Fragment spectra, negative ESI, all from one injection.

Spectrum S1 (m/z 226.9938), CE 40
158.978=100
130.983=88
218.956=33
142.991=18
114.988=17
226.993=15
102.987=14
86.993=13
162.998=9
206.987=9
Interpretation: Best ion formula, uncertain: C5H2F7O2-. This spectrum alone may not be enough to confirm it. Much of the strong signal is not assigned to this ion. The spectrum may be mixed. Retention 452 s.

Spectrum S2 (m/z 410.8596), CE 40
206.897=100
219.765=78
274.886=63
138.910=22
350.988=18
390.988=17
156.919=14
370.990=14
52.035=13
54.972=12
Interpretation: Reads as inorganic or metal-containing ion. (p = 0.80) The spectrum may be mixed. Retention 452 s.

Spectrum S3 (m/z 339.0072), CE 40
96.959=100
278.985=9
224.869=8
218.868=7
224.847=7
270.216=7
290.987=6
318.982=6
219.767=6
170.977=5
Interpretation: Reads as inorganic or metal-containing ion. (p = 0.80) The spectrum may be mixed. Retention 452 s.

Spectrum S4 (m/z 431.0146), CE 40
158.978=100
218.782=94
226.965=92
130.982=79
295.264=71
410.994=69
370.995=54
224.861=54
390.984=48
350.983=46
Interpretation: Reads as inorganic or metal-containing ion. (p = 0.65) The spectrum may be mixed. Retention 452 s.

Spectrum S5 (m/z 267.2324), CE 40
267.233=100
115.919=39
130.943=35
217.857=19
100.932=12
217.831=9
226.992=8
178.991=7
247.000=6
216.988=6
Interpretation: The ion is C17H31O2-. May be an in-source fragment. The spectrum may be mixed. Retention 453 s.

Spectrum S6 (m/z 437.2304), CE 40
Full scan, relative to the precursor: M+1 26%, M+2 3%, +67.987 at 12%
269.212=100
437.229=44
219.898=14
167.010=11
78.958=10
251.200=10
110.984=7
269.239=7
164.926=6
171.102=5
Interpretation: Best ion formula, uncertain: C20H38O8P-. (p = 0.71). Retention 453 s.
Annotated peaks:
437.229 = C20H38O8P- precursor
269.212 = C16H29O3-
251.200 = C16H27O2-
171.102 = C9H15O3-
167.010 = C4H8O5P-
110.984 = CH4O4P-
78.958 = O3P-

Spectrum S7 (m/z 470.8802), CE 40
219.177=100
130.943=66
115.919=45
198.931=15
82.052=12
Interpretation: Reads as inorganic or metal-containing ion. This scan alone may not settle the call. (p = 0.78) The spectrum may be mixed. Retention 454 s.

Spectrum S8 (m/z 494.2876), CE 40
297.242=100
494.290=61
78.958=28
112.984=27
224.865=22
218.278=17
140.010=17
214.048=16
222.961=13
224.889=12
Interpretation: Tentatively the lipid PE 18:0 (C23H46NO8P, [M-H]-). (p = 0.52) The spectrum may be mixed. Retention 454 s.
Annotated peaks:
494.290 = C23H45NO8P- precursor
297.242 = C18H33O3-
214.048 = C5H13NO6P-
140.010 = C6H4O4-•
78.958 = O3P-

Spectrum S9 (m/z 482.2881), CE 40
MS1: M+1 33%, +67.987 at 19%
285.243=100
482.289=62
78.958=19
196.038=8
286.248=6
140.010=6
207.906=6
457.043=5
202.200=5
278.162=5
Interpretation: Tentatively the lipid LPE 17:0;O (C22H46NO8P, [M-H]-). (p = 0.69). Retention 454 s.
Annotated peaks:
482.289 = C22H45NO8P- precursor
285.243 = C17H33O3-
140.010 = C2H7NO4P-
78.958 = O3P-

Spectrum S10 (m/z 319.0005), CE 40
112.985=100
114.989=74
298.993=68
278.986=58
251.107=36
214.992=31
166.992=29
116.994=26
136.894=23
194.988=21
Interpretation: Precursor loses HF to 298.993. Formula: undetermined. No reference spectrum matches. The spectrum may be mixed. Retention 454 s.

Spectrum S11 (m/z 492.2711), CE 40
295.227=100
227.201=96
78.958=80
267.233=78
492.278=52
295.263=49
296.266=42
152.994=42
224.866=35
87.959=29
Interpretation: Candidate ion formulas, none certain: C23H43NO8P- (score 0.65, explains 57%). The first would be C23H44NO8P as [M-H]-. If C23H43NO8P-: main product ions: 295.263 C19H35O2-, 295.227 C18H31O3-, 267.233 C17H31O2-, 227.201 C14H27O2-, 152.994 C3H6O5P-, 78.958 O3P-. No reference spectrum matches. The spectrum may be mixed. Retention 454 s.

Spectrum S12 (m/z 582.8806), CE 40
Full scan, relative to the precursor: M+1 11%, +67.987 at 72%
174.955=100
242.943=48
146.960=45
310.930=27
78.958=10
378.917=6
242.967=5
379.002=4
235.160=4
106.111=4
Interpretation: Reads as inorganic or metal-containing ion. (p = 0.80). Retention 455 s.

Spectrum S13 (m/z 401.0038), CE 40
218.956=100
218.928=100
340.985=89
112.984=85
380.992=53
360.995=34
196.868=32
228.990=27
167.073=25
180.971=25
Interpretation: Reads as inorganic or metal-containing ion. (p = 0.65) The spectrum may be mixed. Retention 455 s.

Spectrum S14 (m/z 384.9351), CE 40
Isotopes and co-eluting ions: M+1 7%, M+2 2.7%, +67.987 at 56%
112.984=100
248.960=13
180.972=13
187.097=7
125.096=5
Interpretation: Reads as salt cluster ion (C6O6F9Na2-). (p = 0.96). Retention 455 s.

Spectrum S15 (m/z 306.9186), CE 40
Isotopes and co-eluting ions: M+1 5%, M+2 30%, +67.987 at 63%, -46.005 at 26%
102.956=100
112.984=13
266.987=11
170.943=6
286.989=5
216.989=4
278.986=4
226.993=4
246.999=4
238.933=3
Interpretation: Reads as inorganic or metal-containing ion. (p = 0.80). Retention 455 s.

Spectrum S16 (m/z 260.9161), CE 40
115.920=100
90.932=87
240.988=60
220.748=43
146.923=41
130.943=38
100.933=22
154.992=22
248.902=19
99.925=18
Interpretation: Reads as inorganic or metal-containing ion. (p = 0.80) The spectrum may be mixed. Retention 455 s.

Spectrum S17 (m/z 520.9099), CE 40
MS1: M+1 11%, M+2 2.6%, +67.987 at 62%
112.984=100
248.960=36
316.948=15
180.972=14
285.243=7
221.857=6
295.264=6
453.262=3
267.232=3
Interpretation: Reads as inorganic or metal-containing ion. (p = 0.80). Retention 456 s.

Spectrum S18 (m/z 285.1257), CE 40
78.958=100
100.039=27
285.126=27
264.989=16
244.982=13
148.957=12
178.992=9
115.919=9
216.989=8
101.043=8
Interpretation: Best ion formula, uncertain: C14H22O4P-. (p = 0.54) The spectrum may be mixed. Retention 456 s.
Annotated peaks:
285.126 = C14H22O4P- precursor
78.958 = O3P-
Structure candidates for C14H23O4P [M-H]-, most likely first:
(4-octylphenyl) dihydrogen phosphate, CCCCCCCCc1ccc(OP(=O)(O)O)cc1 (0.07)
(2,4-ditert-butylphenyl) dihydrogen phosphate, CC(C)(C)c1ccc(OP(=O)(O)O)c(C(C)(C)C)c1 (0.06)
(3,5-ditert-butylphenyl) dihydrogen phosphate, CC(C)(C)c1cc(OP(=O)(O)O)cc(C(C)(C)C)c1 (0.03)
not listed (0.84)

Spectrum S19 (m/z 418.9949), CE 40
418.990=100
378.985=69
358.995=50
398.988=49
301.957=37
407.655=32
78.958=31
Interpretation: Reads as inorganic or metal-containing ion. (p = 0.65) The spectrum may be mixed. Retention 456 s.

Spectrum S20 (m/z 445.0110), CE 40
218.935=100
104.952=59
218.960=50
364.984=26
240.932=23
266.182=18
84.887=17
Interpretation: Reads as inorganic or metal-containing ion. (p = 0.65) The spectrum may be mixed. Retention 456 s.

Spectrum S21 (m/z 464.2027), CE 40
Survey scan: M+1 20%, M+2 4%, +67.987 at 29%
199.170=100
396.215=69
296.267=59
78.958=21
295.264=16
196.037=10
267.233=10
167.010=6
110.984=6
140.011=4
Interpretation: Tentatively the lipid LPE 12:0 (C17H36NO7P, [M-H+HCOONa]-). This ion alone may not settle the call. (p = 0.53). Retention 456 s.
Annotated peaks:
396.215 = C17H35NO7P- (loss of CHNaO2)
267.233 = C17H31O2-
199.170 = C12H23O2-
78.958 = O3P-

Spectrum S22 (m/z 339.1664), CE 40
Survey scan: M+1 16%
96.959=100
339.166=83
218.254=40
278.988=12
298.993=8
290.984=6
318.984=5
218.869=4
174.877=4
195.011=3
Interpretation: Ion C15H31O4S2-, likely [M-H]- of C15H32O4S2; structure open. (p = 0.78). Retention 457 s.
Annotated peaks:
339.166 = C15H31O4S2- precursor
96.959 = HO4S-
Structure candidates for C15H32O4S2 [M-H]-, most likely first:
CCCCCCCCCCCCSCCCOS(=O)(=O)O (in silico) (0.19)
not listed (0.81)

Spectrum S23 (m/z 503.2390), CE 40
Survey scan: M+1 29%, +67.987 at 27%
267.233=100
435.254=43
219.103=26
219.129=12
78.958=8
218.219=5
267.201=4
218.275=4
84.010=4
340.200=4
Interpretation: Likely the lipid LPA 18:1 (C21H41O7P, [M-H+HCOONa]-). This ion alone may not settle the call. (p = 0.73). Retention 457 s.
Annotated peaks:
267.233 = C17H31O2-
219.103 = C13H15O3-
78.958 = O3P-

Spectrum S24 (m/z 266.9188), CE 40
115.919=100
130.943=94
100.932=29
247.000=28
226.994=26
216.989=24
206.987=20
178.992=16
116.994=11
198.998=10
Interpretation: Reads as metal adduct ion. (p = 0.61) The spectrum may be mixed. Retention 457 s.

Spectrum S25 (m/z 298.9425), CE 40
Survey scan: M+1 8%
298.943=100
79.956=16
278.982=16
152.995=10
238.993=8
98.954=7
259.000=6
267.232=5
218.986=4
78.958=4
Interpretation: Reads as inorganic or metal-containing ion. This scan alone may not settle the call. (p = 0.78). Retention 457 s.

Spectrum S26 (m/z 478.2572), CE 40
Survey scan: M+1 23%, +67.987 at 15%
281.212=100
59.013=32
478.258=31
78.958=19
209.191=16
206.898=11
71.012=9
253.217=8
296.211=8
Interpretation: Likely the lipid PE 17:1 (C22H42NO8P, [M-H]-). (p = 0.84). Retention 457 s.
Annotated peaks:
478.258 = C22H41NO8P- precursor
281.212 = C17H29O3-
253.217 = C16H29O2-
209.191 = C14H25O-
78.958 = O3P-
71.012 = C3H3O2-
59.013 = C2H3O2-

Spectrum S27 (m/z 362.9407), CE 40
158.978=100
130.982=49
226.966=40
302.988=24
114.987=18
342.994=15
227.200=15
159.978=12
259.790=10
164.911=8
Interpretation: Reads as inorganic or metal-containing ion. (p = 0.80) The spectrum may be mixed. Retention 457 s.

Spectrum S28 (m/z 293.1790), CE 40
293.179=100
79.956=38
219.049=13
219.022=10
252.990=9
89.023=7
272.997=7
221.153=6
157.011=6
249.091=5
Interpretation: Best ion formula, uncertain: C14H29O4S-. The spectrum may be mixed. Retention 457 s.

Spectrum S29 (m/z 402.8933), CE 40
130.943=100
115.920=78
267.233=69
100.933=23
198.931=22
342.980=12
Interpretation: Reads as inorganic or metal-containing ion. (p = 0.80) The spectrum may be mixed. Retention 457 s.

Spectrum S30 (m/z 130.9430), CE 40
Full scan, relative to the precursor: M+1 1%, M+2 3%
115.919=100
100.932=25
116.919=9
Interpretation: Reads as inorganic or metal-containing ion. (p = 0.80). Retention 457 s.

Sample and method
Species: Edwardsiella tarda
Mass spectrometer: Agilent 6470A
Sample: treatment: control (no arginine); medium: M9 minimal medium; strain: ATCC 15947; material: Bacterial cells; time: 5 h; sample source: Wild-type
Data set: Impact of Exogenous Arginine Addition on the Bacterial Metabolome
